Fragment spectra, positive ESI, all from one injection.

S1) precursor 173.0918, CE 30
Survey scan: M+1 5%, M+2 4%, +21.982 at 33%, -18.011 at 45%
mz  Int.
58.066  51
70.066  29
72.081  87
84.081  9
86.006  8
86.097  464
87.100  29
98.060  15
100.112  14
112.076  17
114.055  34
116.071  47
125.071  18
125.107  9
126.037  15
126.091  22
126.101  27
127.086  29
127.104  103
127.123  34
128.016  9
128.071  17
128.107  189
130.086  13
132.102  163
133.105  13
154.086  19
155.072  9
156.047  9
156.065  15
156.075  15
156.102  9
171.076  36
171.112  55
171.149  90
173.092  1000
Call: Likely formula C7H12N2O3 ([M+H]+, ion C7H13N2O3+). Estimated probability 0.78. Elutes at 265 s.
Peak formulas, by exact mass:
  173.092 = C7H13N2O3+ (precursor)
  127.086 = C6H11N2O+ (CH2O2 lost)
  116.071 = C5H10NO2+ (C2H3NO lost)
  114.055 = C5H8NO2+ (C2H5NO lost)
  86.097 = C5H12N+ (C2HNO3 lost)
  72.081 = C4H10N+
  70.066 = C4H8N+
  58.066 = C3H8N+

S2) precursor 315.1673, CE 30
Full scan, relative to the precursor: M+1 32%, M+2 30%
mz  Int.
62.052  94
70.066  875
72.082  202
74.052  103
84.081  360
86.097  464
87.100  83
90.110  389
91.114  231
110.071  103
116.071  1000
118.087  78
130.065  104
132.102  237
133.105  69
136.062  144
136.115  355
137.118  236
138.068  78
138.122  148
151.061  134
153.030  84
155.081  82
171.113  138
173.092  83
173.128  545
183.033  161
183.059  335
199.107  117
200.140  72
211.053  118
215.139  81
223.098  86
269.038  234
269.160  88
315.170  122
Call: Fragments with one fitting formula: 173.092 C7H13N2O3+, 153.030 C6H5N2O3+, 151.061 C6H7N4O+, 136.062 C5H6N5+, 132.102 C6H14NO2+, 130.065 C9H8N+, 118.087 C5H12NO2+, 116.071 C5H10NO2+, 110.071 C5H8N3+, 86.097 C5H12N+, 84.081 C5H10N+. Often a marker: 86.097 (leucine or isoleucine immonium), 84.081 (lysine or pipecolate immonium); isomers are possible. Elutes at 262 s.

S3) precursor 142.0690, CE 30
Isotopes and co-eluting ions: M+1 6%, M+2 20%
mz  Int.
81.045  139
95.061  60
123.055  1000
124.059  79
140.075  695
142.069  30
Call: Likely formula C6H8N2O2 ([M+H]+, ion C6H9N2O2+). What was isolated is the M+1 isotope of that ion. Estimated probability 0.93. Elutes at 264 s.

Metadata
Source: Mus musculus gut microbiota
MS platform: Thermo Q Exactive Orbitrap
Study design: Fecal microbiota from mice were cultured anaerobically with 13C-labelled inulin or 13C-cellulose to trace fiber-derived metabolites. The design pairs each mouse sample across the two fibers, and the culture medium was analysed by stable isotope-resolved metabolomics.
Sample: treatment: 13C-inulin; time: 24 h; material: culture medium of fecal microbiota; dose: 4 g/L; method: HILIC positive mode
Data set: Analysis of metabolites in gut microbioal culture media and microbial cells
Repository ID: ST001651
